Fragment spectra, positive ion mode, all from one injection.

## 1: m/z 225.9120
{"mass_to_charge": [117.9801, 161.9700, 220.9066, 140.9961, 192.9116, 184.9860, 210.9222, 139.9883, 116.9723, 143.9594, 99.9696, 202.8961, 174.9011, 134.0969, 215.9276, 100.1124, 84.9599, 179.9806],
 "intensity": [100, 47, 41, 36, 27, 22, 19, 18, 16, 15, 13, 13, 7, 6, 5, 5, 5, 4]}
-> Likely inorganic or metal-containing ion. Collision energy 25.

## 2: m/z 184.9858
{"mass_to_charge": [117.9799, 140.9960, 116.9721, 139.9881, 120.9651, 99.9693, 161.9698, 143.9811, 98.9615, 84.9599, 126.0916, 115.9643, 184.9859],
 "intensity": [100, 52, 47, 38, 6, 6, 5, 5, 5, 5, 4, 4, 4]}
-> Likely inorganic or metal-containing ion. Collision energy 25.

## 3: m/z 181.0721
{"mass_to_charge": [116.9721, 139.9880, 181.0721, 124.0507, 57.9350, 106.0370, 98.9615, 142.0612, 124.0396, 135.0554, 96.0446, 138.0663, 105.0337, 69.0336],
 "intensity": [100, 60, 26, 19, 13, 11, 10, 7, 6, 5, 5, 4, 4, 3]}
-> The ion is C7H9N4O2+. Some main peaks are unassigned, so the spectrum may be mixed. Collision energy 30.

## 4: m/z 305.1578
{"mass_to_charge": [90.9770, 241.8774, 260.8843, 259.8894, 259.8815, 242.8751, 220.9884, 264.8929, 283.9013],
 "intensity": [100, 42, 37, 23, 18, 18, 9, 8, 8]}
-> The ion is C12H26NaO7+. Another ion of the same compound would help confirm this. Some main peaks are unassigned, so the spectrum may be mixed. Collision energy 20.

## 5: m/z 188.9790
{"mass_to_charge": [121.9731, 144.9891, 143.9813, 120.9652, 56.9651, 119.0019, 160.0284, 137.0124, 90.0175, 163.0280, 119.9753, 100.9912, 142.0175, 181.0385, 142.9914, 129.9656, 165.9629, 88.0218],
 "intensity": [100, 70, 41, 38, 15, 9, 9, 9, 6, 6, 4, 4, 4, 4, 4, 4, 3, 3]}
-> Likely inorganic or metal-containing ion. Collision energy 25.

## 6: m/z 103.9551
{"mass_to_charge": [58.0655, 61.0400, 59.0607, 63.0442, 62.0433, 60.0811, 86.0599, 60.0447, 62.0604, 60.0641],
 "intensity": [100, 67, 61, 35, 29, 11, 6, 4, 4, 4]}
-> No confident formula. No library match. Collision energy 40.

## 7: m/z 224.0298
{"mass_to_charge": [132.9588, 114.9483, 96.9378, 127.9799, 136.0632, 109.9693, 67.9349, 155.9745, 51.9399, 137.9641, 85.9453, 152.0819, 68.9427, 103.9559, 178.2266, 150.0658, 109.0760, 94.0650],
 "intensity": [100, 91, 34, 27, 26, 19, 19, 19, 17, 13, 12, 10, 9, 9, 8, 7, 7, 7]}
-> Likely inorganic or metal-containing ion. Collision energy 60.

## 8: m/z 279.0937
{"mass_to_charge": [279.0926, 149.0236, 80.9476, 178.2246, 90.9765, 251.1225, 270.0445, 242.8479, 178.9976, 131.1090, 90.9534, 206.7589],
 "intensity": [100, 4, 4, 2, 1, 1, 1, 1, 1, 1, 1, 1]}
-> Best ion formula, uncertain: C18H16OP+. This spectrum alone may not be enough to confirm it. Collision energy 10.

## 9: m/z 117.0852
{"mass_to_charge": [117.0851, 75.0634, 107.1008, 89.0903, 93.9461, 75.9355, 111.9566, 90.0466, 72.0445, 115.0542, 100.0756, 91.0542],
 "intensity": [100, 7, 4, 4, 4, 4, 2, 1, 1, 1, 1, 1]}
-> Neutral losses: CO to 89.0903. No confident formula. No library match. Collision energy 30.

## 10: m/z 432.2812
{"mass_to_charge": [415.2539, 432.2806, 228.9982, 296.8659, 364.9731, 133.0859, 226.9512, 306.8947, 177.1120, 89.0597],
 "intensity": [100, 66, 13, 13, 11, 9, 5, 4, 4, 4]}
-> [M+NH4]+ of C18H38O10, probably Nonaethylene glycol, OCCOCCOCCOCCOCCOCCOCCOCCOCCO. A better scan would help confirm this. Collision energy 10.
Structure candidates for C18H38O10 [M+NH4]+, most likely first: Nonaethylene glycol, OCCOCCOCCOCCOCCOCCOCCOCCOCCO (0.70) | other (0.30)
Fragment ions: 432.2806: precursor | 415.2539: C18H39O10+ | 177.1120: C8H17O4+ | 133.0859: C6H13O3+

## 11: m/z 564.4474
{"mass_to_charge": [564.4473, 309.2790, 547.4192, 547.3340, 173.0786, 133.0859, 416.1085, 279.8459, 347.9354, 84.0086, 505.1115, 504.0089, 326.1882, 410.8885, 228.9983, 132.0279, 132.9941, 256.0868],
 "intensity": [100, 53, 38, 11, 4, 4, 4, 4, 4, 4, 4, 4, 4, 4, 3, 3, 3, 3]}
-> Best ion formula, uncertain: C30H62NO8+. Collision energy 10.
Fragment ions: 564.4473: precursor | 309.2790: C20H37O2+ | 84.0086: C3H2NO2+

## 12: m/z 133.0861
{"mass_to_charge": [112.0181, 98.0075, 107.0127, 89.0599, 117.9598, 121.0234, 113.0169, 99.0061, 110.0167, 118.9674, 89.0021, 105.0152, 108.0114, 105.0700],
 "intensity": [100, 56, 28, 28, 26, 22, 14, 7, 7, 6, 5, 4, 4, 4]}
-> Best ion formula, uncertain: C6H13O3+. May be an in-source fragment. Some main peaks are unassigned, so the spectrum may be mixed. Collision energy 20.

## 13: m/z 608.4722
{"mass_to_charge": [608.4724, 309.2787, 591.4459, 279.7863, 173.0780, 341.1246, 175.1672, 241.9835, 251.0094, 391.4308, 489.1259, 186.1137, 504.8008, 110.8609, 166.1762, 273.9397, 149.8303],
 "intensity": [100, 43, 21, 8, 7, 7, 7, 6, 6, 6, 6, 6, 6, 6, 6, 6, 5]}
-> The ion is C32H66NO9+. A better scan would help confirm this. Collision energy 10.

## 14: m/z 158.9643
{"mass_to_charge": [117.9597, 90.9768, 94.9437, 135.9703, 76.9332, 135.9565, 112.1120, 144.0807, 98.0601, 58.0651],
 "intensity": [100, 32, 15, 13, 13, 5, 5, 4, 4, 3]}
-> Likely inorganic or metal-containing ion. Collision energy 20.

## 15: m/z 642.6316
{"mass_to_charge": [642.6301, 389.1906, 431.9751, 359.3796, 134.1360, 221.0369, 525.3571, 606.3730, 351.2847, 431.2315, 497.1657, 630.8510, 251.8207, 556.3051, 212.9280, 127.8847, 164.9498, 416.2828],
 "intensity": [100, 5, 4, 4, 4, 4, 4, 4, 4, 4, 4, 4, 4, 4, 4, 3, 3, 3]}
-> The ion is C42H80N3O+. A better scan would help confirm this. Collision energy 10.

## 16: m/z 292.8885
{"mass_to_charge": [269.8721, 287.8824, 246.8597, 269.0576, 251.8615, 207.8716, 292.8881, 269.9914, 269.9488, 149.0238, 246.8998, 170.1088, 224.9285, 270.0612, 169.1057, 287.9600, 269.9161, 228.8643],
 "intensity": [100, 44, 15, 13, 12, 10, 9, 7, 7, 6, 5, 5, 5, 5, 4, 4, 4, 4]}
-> Likely inorganic or metal-containing ion. Collision energy 15.

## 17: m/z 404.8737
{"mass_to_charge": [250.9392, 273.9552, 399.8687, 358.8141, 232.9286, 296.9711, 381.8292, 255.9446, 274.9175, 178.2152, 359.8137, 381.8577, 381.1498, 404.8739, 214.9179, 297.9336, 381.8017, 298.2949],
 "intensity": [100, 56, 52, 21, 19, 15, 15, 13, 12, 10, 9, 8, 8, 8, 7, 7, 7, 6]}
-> Likely inorganic or metal-containing ion. Collision energy 15.

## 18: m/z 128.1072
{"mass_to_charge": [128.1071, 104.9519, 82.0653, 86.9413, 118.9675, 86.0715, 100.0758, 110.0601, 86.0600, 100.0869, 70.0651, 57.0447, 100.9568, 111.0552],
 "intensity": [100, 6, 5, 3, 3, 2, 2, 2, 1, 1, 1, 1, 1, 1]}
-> The ion is C7H14NO+. Collision energy 15.

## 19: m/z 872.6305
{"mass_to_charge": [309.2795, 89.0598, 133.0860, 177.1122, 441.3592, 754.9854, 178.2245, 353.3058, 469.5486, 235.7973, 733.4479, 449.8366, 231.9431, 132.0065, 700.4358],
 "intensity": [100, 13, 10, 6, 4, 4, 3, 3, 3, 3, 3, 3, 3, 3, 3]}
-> By mass alone: 133.0860 C6H13O3+, 89.0598 C4H9O2+. No confident formula. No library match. Collision energy 15.

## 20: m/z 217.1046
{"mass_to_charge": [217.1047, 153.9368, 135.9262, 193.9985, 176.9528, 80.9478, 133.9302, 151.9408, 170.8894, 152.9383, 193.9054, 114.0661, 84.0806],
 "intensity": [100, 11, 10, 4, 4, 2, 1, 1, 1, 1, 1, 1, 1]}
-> Likely inorganic or metal-containing ion. Collision energy 25.

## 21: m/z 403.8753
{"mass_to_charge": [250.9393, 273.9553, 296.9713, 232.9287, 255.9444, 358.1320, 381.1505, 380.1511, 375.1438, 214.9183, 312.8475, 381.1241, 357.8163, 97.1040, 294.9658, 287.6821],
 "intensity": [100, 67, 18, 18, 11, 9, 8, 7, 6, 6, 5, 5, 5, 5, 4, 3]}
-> Likely inorganic or metal-containing ion. Collision energy 20.

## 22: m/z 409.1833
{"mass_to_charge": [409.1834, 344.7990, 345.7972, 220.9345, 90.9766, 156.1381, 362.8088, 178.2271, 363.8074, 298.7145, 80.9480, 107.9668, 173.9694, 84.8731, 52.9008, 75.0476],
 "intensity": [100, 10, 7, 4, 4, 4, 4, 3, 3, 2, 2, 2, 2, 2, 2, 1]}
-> Best ion formula, uncertain: C16H34KO9+. Another ion of the same compound would help confirm this. Collision energy 20.

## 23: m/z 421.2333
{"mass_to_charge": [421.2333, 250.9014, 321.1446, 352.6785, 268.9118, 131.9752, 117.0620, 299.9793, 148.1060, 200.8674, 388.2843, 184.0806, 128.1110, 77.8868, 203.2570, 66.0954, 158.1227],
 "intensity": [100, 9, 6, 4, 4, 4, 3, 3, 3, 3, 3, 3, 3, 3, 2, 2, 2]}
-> Best ion formula, uncertain: C18H39NaO7P+. Collision energy 20.

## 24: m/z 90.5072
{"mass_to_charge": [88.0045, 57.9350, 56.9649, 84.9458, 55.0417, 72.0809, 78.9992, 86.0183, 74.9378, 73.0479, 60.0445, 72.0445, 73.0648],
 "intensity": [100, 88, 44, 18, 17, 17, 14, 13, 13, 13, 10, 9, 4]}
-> No confident formula. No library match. Collision energy 20.

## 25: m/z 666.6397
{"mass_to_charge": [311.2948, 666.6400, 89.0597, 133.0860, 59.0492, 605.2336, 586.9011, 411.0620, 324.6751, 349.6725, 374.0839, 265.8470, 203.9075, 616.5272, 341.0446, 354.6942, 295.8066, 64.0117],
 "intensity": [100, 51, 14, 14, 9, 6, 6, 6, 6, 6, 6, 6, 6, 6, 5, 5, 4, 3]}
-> By mass alone: 133.0860 C6H13O3+, 89.0597 C4H9O2+, 59.0492 C3H7O+. No confident formula. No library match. Collision energy 20.

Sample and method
Source given for the study: Homo sapiens
Project: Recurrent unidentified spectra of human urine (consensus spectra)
